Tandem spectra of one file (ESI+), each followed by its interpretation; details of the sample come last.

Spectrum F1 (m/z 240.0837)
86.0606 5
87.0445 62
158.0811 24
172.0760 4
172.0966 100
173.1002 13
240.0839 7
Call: C9H15NNaO5+; most likely C9H15NO5 as [M+Na]+. No structure assigned. Class: Carboxylic acids and derivatives. This ion alone may not settle the call. tR 5.9 min.
Annotated peaks: 240.0839 precursor; 172.0966 C8H14NO3+; 158.0811 C7H12NO3+; 87.0445 C4H7O2+; 86.0606 C4H8NO+

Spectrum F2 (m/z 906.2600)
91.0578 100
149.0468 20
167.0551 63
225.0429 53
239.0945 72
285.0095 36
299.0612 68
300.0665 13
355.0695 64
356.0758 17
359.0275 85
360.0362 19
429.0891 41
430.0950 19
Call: Reads as siloxane background ion. tR 5.9 min.

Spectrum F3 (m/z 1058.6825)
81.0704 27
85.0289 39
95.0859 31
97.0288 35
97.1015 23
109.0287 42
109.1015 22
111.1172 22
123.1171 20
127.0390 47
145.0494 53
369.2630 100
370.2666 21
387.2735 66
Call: Low-mass fragments fit 145.0494 C6H9O4+, 127.0390 C6H7O3+, 123.1171 C9H15+, 111.1172 C8H15+, 109.1015 C8H13+, 109.0287 C6H5O2+, 97.1015 C7H13+, 97.0288 C5H5O2+, 95.0859 C7H11+, 85.0289 C4H5O2+, 81.0704 C6H9+. tR 5.9 min.

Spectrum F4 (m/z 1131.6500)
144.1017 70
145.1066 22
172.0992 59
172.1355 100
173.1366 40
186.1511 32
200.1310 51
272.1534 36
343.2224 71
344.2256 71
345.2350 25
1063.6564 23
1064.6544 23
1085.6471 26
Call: Precursor loses CH2O2 to 1085.6471. Low-mass fragments fit 144.1017 C7H14NO2+. tR 5.9 min.

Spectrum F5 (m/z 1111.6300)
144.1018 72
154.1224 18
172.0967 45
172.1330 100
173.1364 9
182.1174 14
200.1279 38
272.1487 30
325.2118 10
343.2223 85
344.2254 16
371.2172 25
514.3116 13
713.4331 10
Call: Low-mass fragments fit 172.1330 C9H18NO2+, 172.0967 C8H14NO3+, 154.1224 C9H16NO+, 144.1018 C7H14NO2+. tR 6.0 min.

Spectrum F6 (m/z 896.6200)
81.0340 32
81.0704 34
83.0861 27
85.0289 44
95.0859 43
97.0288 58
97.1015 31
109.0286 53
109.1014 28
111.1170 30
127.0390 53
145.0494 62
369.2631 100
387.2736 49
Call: Low-mass fragments fit 145.0494 C6H9O4+, 127.0390 C6H7O3+, 111.1170 C8H15+, 109.1014 C8H13+, 109.0286 C6H5O2+, 97.1015 C7H13+, 97.0288 C5H5O2+, 95.0859 C7H11+, 85.0289 C4H5O2+, 83.0861 C6H11+, 81.0704 C6H9+, 81.0340 C5H5O+. tR 6.1 min.

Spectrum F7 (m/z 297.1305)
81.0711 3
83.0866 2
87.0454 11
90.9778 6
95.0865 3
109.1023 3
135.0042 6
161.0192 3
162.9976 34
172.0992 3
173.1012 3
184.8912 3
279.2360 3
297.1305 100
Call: Ion formula probably C13H22NaO6+. The call may need more than this one scan. tR 6.2 min.

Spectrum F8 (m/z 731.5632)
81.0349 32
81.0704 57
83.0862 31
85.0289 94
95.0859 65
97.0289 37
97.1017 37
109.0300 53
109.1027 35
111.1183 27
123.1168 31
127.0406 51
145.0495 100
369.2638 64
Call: Ion formula probably C41H79O10+. tR 6.2 min.
Annotated peaks: 369.2638 C21H37O5+; 145.0495 C6H9O4+; 123.1168 C9H15+; 97.1017 C7H13+; 97.0289 C5H5O2+; 95.0859 C7H11+; 85.0289 C4H5O2+; 83.0862 C6H11+; 81.0704 C6H9+

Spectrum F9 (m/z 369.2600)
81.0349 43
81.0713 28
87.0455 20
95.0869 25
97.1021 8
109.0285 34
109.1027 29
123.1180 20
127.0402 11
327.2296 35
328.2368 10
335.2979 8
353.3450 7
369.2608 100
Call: Ion formula probably C19H38NaO5+. May be an in-source fragment. tR 6.3 min.

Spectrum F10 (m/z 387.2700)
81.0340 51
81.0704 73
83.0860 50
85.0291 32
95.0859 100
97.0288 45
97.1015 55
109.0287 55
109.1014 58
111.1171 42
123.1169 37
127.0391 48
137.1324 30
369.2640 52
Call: Low-mass fragments fit 137.1324 C10H17+, 127.0391 C6H7O3+, 123.1169 C9H15+, 111.1171 C8H15+, 109.1014 C8H13+, 109.0287 C6H5O2+, 97.1015 C7H13+, 97.0288 C5H5O2+, 95.0859 C7H11+, 83.0860 C6H11+, 81.0704 C6H9+, 81.0340 C5H5O+. tR 6.3 min.

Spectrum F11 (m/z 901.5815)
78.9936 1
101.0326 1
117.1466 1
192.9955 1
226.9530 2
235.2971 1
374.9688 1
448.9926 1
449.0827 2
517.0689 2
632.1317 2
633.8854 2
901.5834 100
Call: Ion formula probably C46H86NaO15+. This ion alone may not settle the call. tR 6.4 min.

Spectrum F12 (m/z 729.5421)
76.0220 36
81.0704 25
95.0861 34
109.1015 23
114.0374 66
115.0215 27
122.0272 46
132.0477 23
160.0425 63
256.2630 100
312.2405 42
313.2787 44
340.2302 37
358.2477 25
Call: Low-mass fragments fit 109.1015 C8H13+, 95.0861 C7H11+, 81.0704 C6H9+. tR 6.4 min.

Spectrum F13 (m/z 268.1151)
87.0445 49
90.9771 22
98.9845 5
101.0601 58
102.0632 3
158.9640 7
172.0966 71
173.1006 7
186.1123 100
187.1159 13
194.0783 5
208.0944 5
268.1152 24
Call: C11H19NNaO5+; most likely C11H19NO5 as [M+Na]+. No structure assigned. This ion alone may not settle the call. tR 6.4 min.
Annotated peaks: 268.1152 precursor; 208.0944 C9H15NNaO3+; 194.0783 C8H13NNaO3+; 186.1123 C9H16NO3+; 172.0966 C8H14NO3+; 101.0601 C5H9O2+; 87.0445 C4H7O2+

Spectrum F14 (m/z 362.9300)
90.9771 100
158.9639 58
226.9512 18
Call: Probably not a sample metabolite as such: salt cluster ion, C2H9O10SNa6+. tR 6.7 min.

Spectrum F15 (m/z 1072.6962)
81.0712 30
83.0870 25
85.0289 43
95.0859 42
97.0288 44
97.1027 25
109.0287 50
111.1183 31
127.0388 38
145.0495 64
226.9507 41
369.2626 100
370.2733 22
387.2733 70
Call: Low-mass fragments fit 145.0495 C6H9O4+, 127.0388 C6H7O3+, 109.0287 C6H5O2+, 97.0288 C5H5O2+, 95.0859 C7H11+, 85.0289 C4H5O2+. tR 7.0 min.

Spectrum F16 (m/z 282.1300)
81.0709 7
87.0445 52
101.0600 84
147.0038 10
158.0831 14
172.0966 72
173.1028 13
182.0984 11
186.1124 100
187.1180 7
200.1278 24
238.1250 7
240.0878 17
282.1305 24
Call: Low-mass fragments fit 172.0966 C8H14NO3+, 101.0600 C5H9O2+, 87.0445 C4H7O2+. tR 7.1 min.

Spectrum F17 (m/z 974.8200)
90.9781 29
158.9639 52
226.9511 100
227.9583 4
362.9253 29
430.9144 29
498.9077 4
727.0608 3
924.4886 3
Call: Probably not a sample metabolite as such: salt cluster ion, C14H10O24F6Na13+. tR 7.5 min.

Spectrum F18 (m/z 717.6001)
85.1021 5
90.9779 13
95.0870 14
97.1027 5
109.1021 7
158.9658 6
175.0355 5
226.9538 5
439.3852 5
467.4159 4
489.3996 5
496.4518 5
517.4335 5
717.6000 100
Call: Ion formula probably C43H82NaO6+. tR 7.6 min.

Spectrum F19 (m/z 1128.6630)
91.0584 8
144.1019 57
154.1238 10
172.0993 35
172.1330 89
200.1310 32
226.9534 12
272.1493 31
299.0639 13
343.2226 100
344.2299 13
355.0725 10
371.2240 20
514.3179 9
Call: Likely valinomycin, CC1OC(=O)C(C(C)C)N=C(O)C(C(C)C)OC(=O)C(C(C)C)N=C(O)C(C)OC(=O)C(C(C)C)N=C(O)C(C(C)C)OC(=O)C(C(C)C)N=C(O)C(C)OC(=O)C(C(C)C)N=C(O)C(C(C)C)OC(=O)C(C(C)C)N=C1O (C54H90N6O18, [M+NH4]+). tR 7.6 min.
Candidates for C54H90N6O18 [M+NH4]+, with the chance of each: valinomycin, CC1OC(=O)C(C(C)C)N=C(O)C(C(C)C)OC(=O)C(C(C)C)N=C(O)C(C)OC(=O)C(C(C)C)N=C(O)C(C(C)C)OC(=O)C(C(C)C)N=C(O)C(C)OC(=O)C(C(C)C)N=C(O)C(C(C)C)OC(=O)C(C(C)C)N=C1O: 85%; other: 15%
Annotated peaks: 344.2299 C15H30N5O4+; 343.2226 C17H31N2O5+; 272.1493 C13H22NO5+; 226.9534 C3HNO11+•; 200.1310 C13H16N2+•; 172.1330 C9H18NO2+; 172.0993 C11H12N2+•; 144.1019 C7H14NO2+

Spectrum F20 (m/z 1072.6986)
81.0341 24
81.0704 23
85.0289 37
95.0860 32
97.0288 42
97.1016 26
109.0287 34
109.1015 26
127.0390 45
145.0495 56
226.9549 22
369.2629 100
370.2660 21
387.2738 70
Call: Low-mass fragments fit 145.0495 C6H9O4+, 127.0390 C6H7O3+, 109.1015 C8H13+, 109.0287 C6H5O2+, 97.1016 C7H13+, 97.0288 C5H5O2+, 95.0860 C7H11+, 85.0289 C4H5O2+, 81.0704 C6H9+, 81.0341 C5H5O+. tR 7.7 min.

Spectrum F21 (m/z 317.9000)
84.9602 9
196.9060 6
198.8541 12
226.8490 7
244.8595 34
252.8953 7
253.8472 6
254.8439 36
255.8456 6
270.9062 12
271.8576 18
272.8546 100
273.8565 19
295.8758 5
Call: Reads as inorganic or metal-containing ion. tR 7.7 min.

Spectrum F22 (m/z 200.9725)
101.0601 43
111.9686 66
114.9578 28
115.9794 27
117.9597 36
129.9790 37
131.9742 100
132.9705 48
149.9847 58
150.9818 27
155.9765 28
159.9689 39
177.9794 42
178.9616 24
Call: Reads as inorganic or metal-containing ion. tR 7.7 min.

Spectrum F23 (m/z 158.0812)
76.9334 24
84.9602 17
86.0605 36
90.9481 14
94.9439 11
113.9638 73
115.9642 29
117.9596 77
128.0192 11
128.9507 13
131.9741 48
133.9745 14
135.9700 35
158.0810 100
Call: Reads as inorganic or metal-containing ion. tR 7.8 min.

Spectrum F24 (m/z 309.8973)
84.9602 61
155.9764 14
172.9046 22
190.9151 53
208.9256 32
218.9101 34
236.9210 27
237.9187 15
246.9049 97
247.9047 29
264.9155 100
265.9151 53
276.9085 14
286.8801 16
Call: Reads as inorganic or metal-containing ion. tR 7.8 min.

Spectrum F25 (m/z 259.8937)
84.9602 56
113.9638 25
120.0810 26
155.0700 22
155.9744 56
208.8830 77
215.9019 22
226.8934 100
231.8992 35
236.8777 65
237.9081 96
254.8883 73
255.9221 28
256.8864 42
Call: Reads as inorganic or metal-containing ion. tR 7.8 min.

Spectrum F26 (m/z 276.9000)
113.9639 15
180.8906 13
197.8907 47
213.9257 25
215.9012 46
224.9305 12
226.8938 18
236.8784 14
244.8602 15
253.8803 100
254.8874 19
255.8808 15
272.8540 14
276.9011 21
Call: Reads as inorganic or metal-containing ion. tR 7.8 min.

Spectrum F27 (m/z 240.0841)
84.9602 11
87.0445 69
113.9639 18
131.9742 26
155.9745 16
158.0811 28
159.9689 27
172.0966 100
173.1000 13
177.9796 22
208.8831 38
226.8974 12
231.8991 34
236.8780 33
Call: Ion formula probably C9H15NNaO5+. This ion alone may not settle the call. Some main peaks are unassigned, so the spectrum may be mixed. tR 7.8 min.

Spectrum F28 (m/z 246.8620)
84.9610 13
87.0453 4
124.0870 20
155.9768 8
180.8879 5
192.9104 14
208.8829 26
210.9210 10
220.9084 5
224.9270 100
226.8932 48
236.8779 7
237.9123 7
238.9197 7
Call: Reads as inorganic or metal-containing ion. tR 7.9 min.

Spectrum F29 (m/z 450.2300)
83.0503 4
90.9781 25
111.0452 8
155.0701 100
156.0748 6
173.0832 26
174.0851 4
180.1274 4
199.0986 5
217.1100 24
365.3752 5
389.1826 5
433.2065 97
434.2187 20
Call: Low-mass fragments fit 155.0701 C8H11O3+. Candidate ion formulas, none certain: C23H34FN3O3P+ (60% of fragment height). The first would be C23H33FN3O3P as [M+H]+. tR 8.0 min.

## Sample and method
Organism or sample type: Rothia sp.
Acquired on: Q-Exactive
Preparation in this study: Methanol extracts of Rothia isolates analysed by non-targeted LC-MS/MS on a Q-Exactive.
Sample metadata: strain: isolate 32; extract: methanol
Title: Rothia Isolates
